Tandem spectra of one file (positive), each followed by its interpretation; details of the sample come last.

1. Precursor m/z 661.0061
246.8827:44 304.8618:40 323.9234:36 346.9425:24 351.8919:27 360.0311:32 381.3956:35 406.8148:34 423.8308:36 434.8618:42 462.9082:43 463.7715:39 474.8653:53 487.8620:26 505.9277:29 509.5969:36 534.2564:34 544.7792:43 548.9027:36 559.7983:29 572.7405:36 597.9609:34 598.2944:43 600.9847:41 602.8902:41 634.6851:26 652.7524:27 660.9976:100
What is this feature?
Reads as inorganic or metal-containing ion. It comes off at 0.8 min.

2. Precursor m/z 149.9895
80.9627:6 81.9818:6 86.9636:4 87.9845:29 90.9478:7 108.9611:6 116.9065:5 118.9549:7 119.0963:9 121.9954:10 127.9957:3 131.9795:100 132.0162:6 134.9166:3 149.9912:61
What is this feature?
Reads as inorganic or metal-containing ion. A better scan would help confirm this. It comes off at 0.8 min.

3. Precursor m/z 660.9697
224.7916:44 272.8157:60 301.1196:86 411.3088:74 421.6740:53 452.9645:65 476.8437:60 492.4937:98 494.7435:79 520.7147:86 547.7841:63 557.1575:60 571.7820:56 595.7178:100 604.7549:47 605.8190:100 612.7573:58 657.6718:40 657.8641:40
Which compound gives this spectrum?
Reads as inorganic or metal-containing ion. It comes off at 0.9 min.

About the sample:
Instrument: maXis
Sample metadata: run type: blank
Study: 20200205 FecalKit LCMS Evaluation
